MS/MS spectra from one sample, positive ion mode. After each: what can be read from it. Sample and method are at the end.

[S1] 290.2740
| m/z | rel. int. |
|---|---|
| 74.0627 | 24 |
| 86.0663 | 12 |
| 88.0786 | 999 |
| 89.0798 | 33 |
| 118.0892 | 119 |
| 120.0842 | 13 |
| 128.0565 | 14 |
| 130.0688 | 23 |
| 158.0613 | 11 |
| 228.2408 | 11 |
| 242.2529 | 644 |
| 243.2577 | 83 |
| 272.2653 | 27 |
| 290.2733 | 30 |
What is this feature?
Ion formula probably C16H36NO3+. Much of the strong signal is not assigned to this ion. Observed at 1.1 min.

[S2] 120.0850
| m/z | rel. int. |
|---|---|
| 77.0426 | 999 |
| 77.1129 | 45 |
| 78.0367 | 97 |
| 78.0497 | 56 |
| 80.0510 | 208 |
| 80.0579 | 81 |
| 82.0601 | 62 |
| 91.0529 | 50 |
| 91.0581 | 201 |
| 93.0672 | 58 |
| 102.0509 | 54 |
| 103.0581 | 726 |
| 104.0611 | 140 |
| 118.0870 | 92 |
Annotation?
Ion formula probably C5H14NS+. This spectrum alone may not be enough to confirm it. Observed at 2.1 min.
Fragment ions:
  103.0581 C5H11S+ loss of NH3
  91.0581 C4H11S+ loss of CH3N
  78.0367 C2H8NS+ loss of C3H6
  77.0426 C3H9S+ loss of C2H5N

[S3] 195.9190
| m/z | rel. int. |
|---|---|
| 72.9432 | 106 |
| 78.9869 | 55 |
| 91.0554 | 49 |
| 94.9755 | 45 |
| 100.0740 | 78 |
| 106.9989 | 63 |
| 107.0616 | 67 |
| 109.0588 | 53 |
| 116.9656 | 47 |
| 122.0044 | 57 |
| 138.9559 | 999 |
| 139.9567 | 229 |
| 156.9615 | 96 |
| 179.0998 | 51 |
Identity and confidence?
Likely inorganic or metal-containing ion. Observed at 4.6 min.

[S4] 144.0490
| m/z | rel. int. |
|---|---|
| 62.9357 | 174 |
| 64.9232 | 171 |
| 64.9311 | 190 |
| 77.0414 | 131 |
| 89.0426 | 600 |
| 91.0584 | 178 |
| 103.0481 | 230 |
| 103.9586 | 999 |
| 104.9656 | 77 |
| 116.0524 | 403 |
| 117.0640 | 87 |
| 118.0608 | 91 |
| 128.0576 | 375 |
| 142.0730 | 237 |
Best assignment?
Ion formula probably C6H10NOS+. This scan alone may not settle the call. Much of the strong signal is not assigned to this ion. Observed at 2.0 min.

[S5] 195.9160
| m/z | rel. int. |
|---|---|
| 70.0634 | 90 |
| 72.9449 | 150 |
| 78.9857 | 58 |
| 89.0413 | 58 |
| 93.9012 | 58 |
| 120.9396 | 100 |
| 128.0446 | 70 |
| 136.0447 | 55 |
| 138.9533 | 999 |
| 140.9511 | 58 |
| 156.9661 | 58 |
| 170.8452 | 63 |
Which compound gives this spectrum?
Likely inorganic or metal-containing ion. Observed at 5.2 min.

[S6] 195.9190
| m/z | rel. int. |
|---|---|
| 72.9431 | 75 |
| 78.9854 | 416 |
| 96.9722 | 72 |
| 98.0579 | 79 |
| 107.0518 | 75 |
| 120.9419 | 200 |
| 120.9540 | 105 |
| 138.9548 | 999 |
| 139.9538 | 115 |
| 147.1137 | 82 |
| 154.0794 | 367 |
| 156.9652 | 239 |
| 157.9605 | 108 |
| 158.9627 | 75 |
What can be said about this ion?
Likely inorganic or metal-containing ion. Observed at 3.7 min.

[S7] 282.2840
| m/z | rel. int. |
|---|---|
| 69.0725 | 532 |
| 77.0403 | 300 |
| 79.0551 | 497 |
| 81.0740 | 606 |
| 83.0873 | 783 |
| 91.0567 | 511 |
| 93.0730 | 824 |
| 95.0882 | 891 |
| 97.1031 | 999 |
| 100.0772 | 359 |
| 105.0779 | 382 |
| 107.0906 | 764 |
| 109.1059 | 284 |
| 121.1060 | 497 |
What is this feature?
Ion formula probably C18H36NO+. This scan alone may not settle the call. Much of the strong signal is not assigned to this ion. Observed at 9.4 min.

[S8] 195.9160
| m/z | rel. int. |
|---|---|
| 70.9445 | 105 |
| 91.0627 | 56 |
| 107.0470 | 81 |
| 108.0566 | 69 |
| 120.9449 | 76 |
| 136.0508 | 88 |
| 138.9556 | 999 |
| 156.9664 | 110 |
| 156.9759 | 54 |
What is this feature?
Likely inorganic or metal-containing ion. This scan alone may not settle the call. Observed at 3.2 min.

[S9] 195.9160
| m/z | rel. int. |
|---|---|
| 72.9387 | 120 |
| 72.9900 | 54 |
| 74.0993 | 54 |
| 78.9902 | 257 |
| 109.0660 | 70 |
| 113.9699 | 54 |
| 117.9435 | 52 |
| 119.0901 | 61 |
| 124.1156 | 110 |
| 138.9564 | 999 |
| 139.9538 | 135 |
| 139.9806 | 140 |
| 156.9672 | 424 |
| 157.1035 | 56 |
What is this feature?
Likely inorganic or metal-containing ion. Observed at 4.1 min.

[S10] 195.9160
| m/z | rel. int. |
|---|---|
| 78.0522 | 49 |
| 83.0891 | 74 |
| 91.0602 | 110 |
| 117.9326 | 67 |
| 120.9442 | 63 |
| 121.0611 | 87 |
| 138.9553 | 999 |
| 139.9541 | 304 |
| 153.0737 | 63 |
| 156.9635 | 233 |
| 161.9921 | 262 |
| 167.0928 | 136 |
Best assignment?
Likely inorganic or metal-containing ion. Observed at 2.5 min.

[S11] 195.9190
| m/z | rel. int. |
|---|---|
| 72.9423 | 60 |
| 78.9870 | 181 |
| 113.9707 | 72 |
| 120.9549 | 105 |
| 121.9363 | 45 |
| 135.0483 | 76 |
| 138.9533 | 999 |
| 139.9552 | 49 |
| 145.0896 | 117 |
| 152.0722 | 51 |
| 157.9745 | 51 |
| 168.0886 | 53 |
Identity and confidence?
Likely inorganic or metal-containing ion. Observed at 2.9 min.

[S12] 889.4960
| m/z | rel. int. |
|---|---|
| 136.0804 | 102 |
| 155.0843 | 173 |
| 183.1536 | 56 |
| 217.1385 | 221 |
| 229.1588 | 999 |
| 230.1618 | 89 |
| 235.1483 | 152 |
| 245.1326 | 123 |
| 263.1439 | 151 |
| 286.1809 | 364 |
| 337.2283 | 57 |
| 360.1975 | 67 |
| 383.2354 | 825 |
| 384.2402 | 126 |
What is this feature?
[M+H]+ of C46H64N8O10; a weak lead is CCC(C)C(NC(=O)C1CCCN1C(=O)CNC(=O)C1CCCN1C(=O)C(Cc1ccccc1)NC(=O)C1CCCN1C(=O)C(Cc1ccc(O)cc1)NC(=O)C(N)C(C)C)C(=O)O or something close to it. Observed at 1.2 min.
Fragment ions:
  337.2283 C22H29N2O+
  286.1809 C18H24NO2+
  263.1439 C19H19O+
  235.1483 C18H19+
  229.1588 C16H21O+
Structure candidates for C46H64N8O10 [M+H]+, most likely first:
  0.37 CCC(C)C(NC(=O)C1CCCN1C(=O)CNC(=O)C1CCCN1C(=O)C(Cc1ccccc1)NC(=O)C1CCCN1C(=O)C(Cc1ccc(O)cc1)NC(=O)C(N)C(C)C)C(=O)O
  0.03 CCC(C)C(NC(=O)C1CCCN1C(=O)CNC(=O)C1CCCN1C(=O)C(Cc1ccccc1)NC(=O)C1CCCN1C(=O)C(NC(=O)C(N)Cc1ccc(O)cc1)C(C)C)C(=O)O (in silico)
  0.60 not listed

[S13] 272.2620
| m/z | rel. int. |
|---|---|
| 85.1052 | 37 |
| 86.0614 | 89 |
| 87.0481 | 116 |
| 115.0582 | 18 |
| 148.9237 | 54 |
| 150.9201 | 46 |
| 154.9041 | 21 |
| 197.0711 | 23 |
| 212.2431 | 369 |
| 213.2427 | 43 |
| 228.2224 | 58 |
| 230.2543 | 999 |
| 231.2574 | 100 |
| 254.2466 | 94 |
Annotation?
Ion formula probably C16H34NO2+. This scan alone may not settle the call. Much of the strong signal is not assigned to this ion. Observed at 5.6 min.

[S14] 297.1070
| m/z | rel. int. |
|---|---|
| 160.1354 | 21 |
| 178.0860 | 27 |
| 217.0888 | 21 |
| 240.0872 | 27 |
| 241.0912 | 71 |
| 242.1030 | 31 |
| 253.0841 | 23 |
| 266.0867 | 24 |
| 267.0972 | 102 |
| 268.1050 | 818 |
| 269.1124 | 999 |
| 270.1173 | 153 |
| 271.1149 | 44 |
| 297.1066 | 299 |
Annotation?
Ion formula C20H13N2O+; adduct and structure open. This scan alone may not settle the call. Observed at 3.6 min.

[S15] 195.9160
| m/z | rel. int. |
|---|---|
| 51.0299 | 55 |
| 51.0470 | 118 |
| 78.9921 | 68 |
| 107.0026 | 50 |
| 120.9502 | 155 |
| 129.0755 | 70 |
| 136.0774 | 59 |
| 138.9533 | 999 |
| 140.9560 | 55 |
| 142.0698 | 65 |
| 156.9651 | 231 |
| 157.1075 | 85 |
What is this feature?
Likely inorganic or metal-containing ion. This scan alone may not settle the call. Observed at 4.8 min.
